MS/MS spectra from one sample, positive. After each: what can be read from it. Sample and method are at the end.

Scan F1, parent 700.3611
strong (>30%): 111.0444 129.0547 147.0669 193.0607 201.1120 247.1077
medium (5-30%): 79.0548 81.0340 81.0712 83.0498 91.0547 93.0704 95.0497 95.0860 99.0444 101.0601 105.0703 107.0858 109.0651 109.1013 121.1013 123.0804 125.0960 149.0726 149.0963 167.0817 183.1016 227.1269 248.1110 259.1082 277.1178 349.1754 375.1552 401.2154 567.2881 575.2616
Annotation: By mass alone: 167.0817 C8H11N2O2+, 147.0669 C7H7N4+, 129.0547 C6H9O3+, 111.0444 C6H7O2+, 109.1013 C8H13+, 109.0651 C7H9O+, 107.0858 C8H11+, 105.0703 C8H9+, 101.0601 C5H9O2+, 99.0444 C5H7O2+, 95.0860 C7H11+, 95.0497 C6H7O+, 93.0704 C7H9+, 91.0547 C7H7+, 83.0498 C5H7O+, 81.0340 C5H5O+, 79.0548 C6H7+. Formula candidates: C38H47FN7O5+ (score 0.26, explains 100%). RT 275 s.

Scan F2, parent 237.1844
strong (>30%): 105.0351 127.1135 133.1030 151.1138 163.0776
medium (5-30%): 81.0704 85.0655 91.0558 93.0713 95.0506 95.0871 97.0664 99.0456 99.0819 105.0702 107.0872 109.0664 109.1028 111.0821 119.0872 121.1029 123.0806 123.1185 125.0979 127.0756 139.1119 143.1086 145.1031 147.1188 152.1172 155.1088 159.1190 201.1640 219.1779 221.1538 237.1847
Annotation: Composition C15H25O2+; not identified further. This scan alone may not settle the call. Some main peaks are unassigned, so the spectrum may be mixed. RT 262 s.

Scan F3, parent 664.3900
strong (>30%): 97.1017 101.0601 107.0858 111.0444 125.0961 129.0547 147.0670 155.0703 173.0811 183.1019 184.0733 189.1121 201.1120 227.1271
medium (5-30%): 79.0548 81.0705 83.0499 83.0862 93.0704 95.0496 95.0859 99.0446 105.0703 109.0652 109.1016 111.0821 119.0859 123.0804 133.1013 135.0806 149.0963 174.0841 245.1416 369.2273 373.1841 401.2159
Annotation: Formula candidates: C32H58NO13+ (score 0.57, explains 95%). Top candidate: [M+NH4]+ of C32H54O13. Under C32H58NO13+: peaks explained: 401.2159 C20H33O8+, 369.2273 C20H33O6+, 227.1271 C12H19O4+, 201.1120 C10H17O4+, 189.1121 C9H17O4+, 183.1019 C10H15O3+, 173.0811 C8H13O4+, 155.0703 C8H11O3+, 133.1013 C10H13+, 129.0547 C6H9O3+, 119.0859 C9H11+, 111.0444 C6H7O2+, 109.1016 C8H13+, 109.0652 C7H9O+, 107.0858 C8H11+, 105.0703 C8H9+, 101.0601 C5H9O2+, 99.0446 C5H7O2+, 97.1017 C7H13+, 95.0859 C7H11+, 95.0496 C6H7O+, 93.0704 C7H9+, 83.0862 C6H11+, 83.0499 C5H7O+, 81.0705 C6H9+, 79.0548 C6H7+. RT 279 s.

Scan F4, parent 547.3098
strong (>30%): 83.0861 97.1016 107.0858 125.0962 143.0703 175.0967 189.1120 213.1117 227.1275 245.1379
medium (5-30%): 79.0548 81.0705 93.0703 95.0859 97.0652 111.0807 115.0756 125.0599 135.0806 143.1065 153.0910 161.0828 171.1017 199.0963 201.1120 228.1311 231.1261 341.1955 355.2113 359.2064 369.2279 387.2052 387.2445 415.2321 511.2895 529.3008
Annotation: Best ion formula, uncertain: C27H47O11+. RT 270 s.
Peak formulas, by exact mass: 79.0548: C6H7+; 81.0705: C6H9+; 83.0861: C6H11+; 93.0703: C7H9+; 95.0859: C7H11+; 97.0652: C6H9O+; 97.1016: C7H13+; 107.0858: C8H11+; 111.0807: C7H11O+; 115.0756: C6H11O2+; 125.0599: C7H9O2+; 143.0703: C7H11O3+; 143.1065: C8H15O2+; 153.0910: C9H13O2+; 171.1017: C9H15O3+; 175.0967: C8H15O4+; 189.1120: C9H17O4+; 199.0963: C10H15O4+; 201.1120: C10H17O4+; 213.1117: C11H17O4+; 227.1275: C12H19O4+; 245.1379: C12H21O5+; 341.1955: C18H29O6+; 355.2113: C19H31O6+; 359.2064: C18H31O7+; 369.2279: C20H33O6+; 415.2321: C21H35O8+; 511.2895: C27H43O9+; 529.3008: C27H45O10+

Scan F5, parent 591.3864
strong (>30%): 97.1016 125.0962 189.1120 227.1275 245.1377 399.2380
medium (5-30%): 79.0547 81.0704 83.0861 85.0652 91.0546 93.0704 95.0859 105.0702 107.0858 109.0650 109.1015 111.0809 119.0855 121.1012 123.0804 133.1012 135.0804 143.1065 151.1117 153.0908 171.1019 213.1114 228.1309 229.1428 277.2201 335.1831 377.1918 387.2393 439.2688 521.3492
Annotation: By mass alone: 171.1019 C9H15O3+, 133.1012 C10H13+, 119.0855 C9H11+, 111.0809 C7H11O+, 109.1015 C8H13+, 109.0650 C7H9O+, 107.0858 C8H11+, 105.0702 C8H9+, 97.1016 C7H13+, 95.0859 C7H11+, 93.0704 C7H9+, 91.0546 C7H7+, 85.0652 C5H9O+, 83.0861 C6H11+, 81.0704 C6H9+, 79.0547 C6H7+. Formula candidates: C34H55O8+ (score 0.12, explains 97%); C32H56NaO8+ (score 0.11, explains 97%). RT 272 s.

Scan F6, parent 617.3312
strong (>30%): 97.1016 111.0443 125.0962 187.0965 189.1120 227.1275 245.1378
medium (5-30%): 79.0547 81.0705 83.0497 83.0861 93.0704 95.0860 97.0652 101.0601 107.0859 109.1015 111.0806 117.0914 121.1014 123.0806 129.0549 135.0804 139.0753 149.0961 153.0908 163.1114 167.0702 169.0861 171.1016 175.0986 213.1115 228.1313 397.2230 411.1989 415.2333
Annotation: Formula candidates: C34H49O10+ (score 0.75, explains 96%). Top candidate: [M+H]+ of C34H48O10. Under C34H49O10+: main product ions: 415.2333 C21H35O8+, 397.2230 C21H33O7+, 245.1378 C12H21O5+, 227.1275 C12H19O4+, 213.1115 C11H17O4+, 189.1120 C9H17O4+, 187.0965 C9H15O4+, 171.1016 C9H15O3+, 169.0861 C9H13O3+, 167.0702 C9H11O3+, 163.1114 C11H15O+, 153.0908 C9H13O2+, 139.0753 C8H11O2+, 129.0549 C6H9O3+, 117.0914 C6H13O2+, 111.0806 C7H11O+, 111.0443 C6H7O2+, 109.1015 C8H13+, 107.0859 C8H11+, 101.0601 C5H9O2+, 97.1016 C7H13+, 97.0652 C6H9O+, 95.0860 C7H11+, 93.0704 C7H9+, 83.0861 C6H11+, 83.0497 C5H7O+, 81.0705 C6H9+, 79.0547 C6H7+. RT 271 s.

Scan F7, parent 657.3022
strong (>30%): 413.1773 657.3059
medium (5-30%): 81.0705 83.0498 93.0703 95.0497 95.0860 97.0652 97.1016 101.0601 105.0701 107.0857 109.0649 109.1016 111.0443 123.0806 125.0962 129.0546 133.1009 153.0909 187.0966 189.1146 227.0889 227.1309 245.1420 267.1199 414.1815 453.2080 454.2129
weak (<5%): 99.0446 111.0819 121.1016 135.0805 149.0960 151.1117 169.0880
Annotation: By mass alone: 151.1117 C10H15O+, 133.1009 C10H13+, 129.0546 C6H9O3+, 111.0443 C6H7O2+, 109.1016 C8H13+, 109.0649 C7H9O+, 107.0857 C8H11+, 105.0701 C8H9+, 101.0601 C5H9O2+, 99.0446 C5H7O2+, 97.1016 C7H13+, 97.0652 C6H9O+, 95.0860 C7H11+, 95.0497 C6H7O+, 93.0703 C7H9+, 83.0498 C5H7O+, 81.0705 C6H9+. RT 273 s.

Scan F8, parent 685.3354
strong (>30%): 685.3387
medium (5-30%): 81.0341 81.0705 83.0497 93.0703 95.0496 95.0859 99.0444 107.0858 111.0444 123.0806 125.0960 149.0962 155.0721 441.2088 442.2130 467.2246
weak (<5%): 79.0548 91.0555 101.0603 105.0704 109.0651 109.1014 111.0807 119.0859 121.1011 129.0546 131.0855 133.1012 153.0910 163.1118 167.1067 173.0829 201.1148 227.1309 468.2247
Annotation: By mass alone: 163.1118 C11H15O+, 133.1012 C10H13+, 131.0855 C10H11+, 129.0546 C6H9O3+, 119.0859 C9H11+, 111.0807 C7H11O+, 111.0444 C6H7O2+, 109.1014 C8H13+, 109.0651 C7H9O+, 107.0858 C8H11+, 105.0704 C8H9+, 101.0603 C5H9O2+, 99.0444 C5H7O2+, 95.0859 C7H11+, 95.0496 C6H7O+, 93.0703 C7H9+, 83.0497 C5H7O+, 81.0705 C6H9+, 81.0341 C5H5O+, 79.0548 C6H7+. RT 274 s.

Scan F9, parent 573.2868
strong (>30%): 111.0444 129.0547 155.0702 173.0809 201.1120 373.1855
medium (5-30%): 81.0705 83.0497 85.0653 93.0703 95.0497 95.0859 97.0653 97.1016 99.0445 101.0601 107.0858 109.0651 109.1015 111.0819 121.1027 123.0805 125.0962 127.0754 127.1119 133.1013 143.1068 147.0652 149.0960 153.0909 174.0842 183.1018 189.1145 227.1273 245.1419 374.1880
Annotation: By mass alone: 143.1068 C8H15O2+, 133.1013 C10H13+, 129.0547 C6H9O3+, 127.1119 C8H15O+, 127.0754 C7H11O2+, 111.0444 C6H7O2+, 109.1015 C8H13+, 109.0651 C7H9O+, 107.0858 C8H11+, 101.0601 C5H9O2+, 99.0445 C5H7O2+, 97.1016 C7H13+, 97.0653 C6H9O+, 95.0859 C7H11+, 95.0497 C6H7O+, 93.0703 C7H9+, 85.0653 C5H9O+, 83.0497 C5H7O+, 81.0705 C6H9+. RT 265 s.

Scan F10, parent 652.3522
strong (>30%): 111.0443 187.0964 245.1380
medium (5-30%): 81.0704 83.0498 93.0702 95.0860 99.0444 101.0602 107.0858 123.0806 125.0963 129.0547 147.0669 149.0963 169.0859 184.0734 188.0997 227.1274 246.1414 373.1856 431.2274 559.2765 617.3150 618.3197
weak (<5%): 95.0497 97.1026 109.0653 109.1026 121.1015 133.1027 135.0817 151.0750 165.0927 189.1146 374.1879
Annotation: C30H54NO14+; most likely C30H50O14 as [M+NH4]+. No structure assigned. Class: Carboxylic acids and derivatives. RT 272 s.
Peak formulas, by exact mass: 81.0704: C6H9+; 83.0498: C5H7O+; 93.0702: C7H9+; 95.0497: C6H7O+; 95.0860: C7H11+; 99.0444: C5H7O2+; 101.0602: C5H9O2+; 107.0858: C8H11+; 109.0653: C7H9O+; 111.0443: C6H7O2+; 129.0547: C6H9O3+; 151.0750: C9H11O2+; 169.0859: C9H13O3+; 187.0964: C9H15O4+; 227.1274: C12H19O4+; 245.1380: C12H21O5+; 373.1856: C18H29O8+; 431.2274: C21H35O9+; 559.2765: C27H43O12+; 617.3150: C30H49O13+

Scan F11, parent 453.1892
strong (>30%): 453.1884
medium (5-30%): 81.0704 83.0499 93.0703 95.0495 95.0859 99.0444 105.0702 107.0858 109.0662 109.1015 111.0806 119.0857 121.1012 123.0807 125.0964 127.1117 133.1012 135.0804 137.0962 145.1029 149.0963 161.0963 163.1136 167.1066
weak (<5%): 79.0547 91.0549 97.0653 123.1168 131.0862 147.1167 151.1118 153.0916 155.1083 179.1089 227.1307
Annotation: By mass alone: 153.0916 C9H13O2+, 151.1118 C10H15O+, 147.1167 C11H15+, 137.0962 C9H13O+, 133.1012 C10H13+, 131.0862 C10H11+, 127.1117 C8H15O+, 123.1168 C9H15+, 119.0857 C9H11+, 111.0806 C7H11O+, 109.1015 C8H13+, 107.0858 C8H11+, 105.0702 C8H9+, 99.0444 C5H7O2+, 97.0653 C6H9O+, 95.0859 C7H11+, 95.0495 C6H7O+, 93.0703 C7H9+, 91.0549 C7H7+, 83.0499 C5H7O+, 81.0704 C6H9+, 79.0547 C6H7+. Often a marker: 91.0549 (benzyl or tropylium); isomers are possible. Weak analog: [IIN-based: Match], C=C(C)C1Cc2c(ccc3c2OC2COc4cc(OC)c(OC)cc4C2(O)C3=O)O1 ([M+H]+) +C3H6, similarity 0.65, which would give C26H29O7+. RT 280 s.

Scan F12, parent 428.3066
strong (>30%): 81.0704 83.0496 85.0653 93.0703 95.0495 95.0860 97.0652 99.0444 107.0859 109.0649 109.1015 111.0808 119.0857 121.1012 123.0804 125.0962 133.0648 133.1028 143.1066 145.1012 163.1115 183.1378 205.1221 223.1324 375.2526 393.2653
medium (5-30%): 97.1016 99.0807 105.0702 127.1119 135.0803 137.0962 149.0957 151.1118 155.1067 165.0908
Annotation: By mass alone: 155.1067 C9H15O2+, 151.1118 C10H15O+, 145.1012 C11H13+, 137.0962 C9H13O+, 127.1119 C8H15O+, 119.0857 C9H11+, 111.0808 C7H11O+, 109.1015 C8H13+, 109.0649 C7H9O+, 107.0859 C8H11+, 105.0702 C8H9+, 99.0807 C6H11O+, 99.0444 C5H7O2+, 97.1016 C7H13+, 97.0652 C6H9O+, 95.0860 C7H11+, 95.0495 C6H7O+, 93.0703 C7H9+, 85.0653 C5H9O+, 83.0496 C5H7O+, 81.0704 C6H9+. RT 271 s.

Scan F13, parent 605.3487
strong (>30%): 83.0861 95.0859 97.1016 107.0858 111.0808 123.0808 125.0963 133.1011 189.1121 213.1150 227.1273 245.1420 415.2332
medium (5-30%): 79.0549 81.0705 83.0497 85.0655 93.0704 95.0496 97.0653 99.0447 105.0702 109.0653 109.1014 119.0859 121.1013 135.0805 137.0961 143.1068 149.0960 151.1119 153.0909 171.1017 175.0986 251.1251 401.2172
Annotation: C30H53O12+; most likely C30H52O12 as [M+H]+. No structure assigned. RT 269 s.
Peak formulas, by exact mass: 79.0549: C6H7+; 81.0705: C6H9+; 83.0497: C5H7O+; 83.0861: C6H11+; 85.0655: C5H9O+; 93.0704: C7H9+; 95.0496: C6H7O+; 95.0859: C7H11+; 97.0653: C6H9O+; 97.1016: C7H13+; 99.0447: C5H7O2+; 105.0702: C8H9+; 107.0858: C8H11+; 109.0653: C7H9O+; 109.1014: C8H13+; 111.0808: C7H11O+; 119.0859: C9H11+; 133.1011: C10H13+; 137.0961: C9H13O+; 143.1068: C8H15O2+; 151.1119: C10H15O+; 153.0909: C9H13O2+; 171.1017: C9H15O3+; 189.1121: C9H17O4+; 227.1273: C12H19O4+; 401.2172: C20H33O8+; 415.2332: C21H35O8+

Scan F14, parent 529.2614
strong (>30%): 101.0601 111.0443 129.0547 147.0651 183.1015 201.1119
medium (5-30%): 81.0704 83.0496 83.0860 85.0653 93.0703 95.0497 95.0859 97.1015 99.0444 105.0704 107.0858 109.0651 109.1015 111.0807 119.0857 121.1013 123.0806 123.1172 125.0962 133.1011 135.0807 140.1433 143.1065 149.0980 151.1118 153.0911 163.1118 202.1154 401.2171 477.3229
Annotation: Best ion formula, uncertain: C26H41O11+. This ion alone may not settle the call. RT 265 s.
Peak formulas, by exact mass: 81.0704: C6H9+; 83.0496: C5H7O+; 83.0860: C6H11+; 85.0653: C5H9O+; 93.0703: C7H9+; 95.0497: C6H7O+; 95.0859: C7H11+; 97.1015: C7H13+; 99.0444: C5H7O2+; 101.0601: C5H9O2+; 105.0704: C8H9+; 107.0858: C8H11+; 109.0651: C7H9O+; 109.1015: C8H13+; 111.0443: C6H7O2+; 111.0807: C7H11O+; 119.0857: C9H11+; 123.1172: C9H15+; 129.0547: C6H9O3+; 133.1011: C10H13+; 143.1065: C8H15O2+; 147.0651: C6H11O4+; 151.1118: C10H15O+; 153.0911: C9H13O2+; 163.1118: C11H15O+; 183.1015: C10H15O3+; 201.1119: C10H17O4+; 401.2171: C20H33O8+

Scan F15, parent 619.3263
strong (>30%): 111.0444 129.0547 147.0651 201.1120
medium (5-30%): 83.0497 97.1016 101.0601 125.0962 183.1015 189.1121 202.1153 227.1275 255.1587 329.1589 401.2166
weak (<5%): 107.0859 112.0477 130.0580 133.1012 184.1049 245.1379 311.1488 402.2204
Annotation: Formula candidates: C37H47O8+ (score 0.69, explains 91%). Top candidate: [M+H]+ of C37H46O8. Under C37H47O8+: assigned ions: 401.2166 C20H33O8+, 329.1589 C16H25O7+, 255.1587 C14H23O4+, 227.1275 C12H19O4+, 201.1120 C10H17O4+, 189.1121 C9H17O4+, 183.1015 C10H15O3+, 147.0651 C6H11O4+, 133.1012 C10H13+, 129.0547 C6H9O3+, 111.0444 C6H7O2+, 101.0601 C5H9O2+, 97.1016 C7H13+, 83.0497 C5H7O+. RT 278 s.

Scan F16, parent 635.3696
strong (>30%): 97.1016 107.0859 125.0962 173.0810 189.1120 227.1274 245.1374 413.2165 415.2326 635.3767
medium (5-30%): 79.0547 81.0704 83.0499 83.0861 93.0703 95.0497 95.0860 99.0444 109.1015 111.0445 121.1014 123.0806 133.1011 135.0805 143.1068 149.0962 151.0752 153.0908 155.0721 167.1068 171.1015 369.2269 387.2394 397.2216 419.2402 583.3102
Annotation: By mass alone: 143.1068 C8H15O2+, 133.1011 C10H13+, 111.0445 C6H7O2+, 109.1015 C8H13+, 107.0859 C8H11+, 99.0444 C5H7O2+, 97.1016 C7H13+, 95.0860 C7H11+, 95.0497 C6H7O+, 93.0703 C7H9+, 83.0861 C6H11+, 83.0499 C5H7O+, 81.0704 C6H9+, 79.0547 C6H7+. RT 262 s.

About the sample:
Source given for the study: environmental samples
MS platform: Q-Exactive
Preparation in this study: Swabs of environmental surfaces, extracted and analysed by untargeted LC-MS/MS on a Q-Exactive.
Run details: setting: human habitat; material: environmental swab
Project: MS Human Habitat Group 2
MassIVE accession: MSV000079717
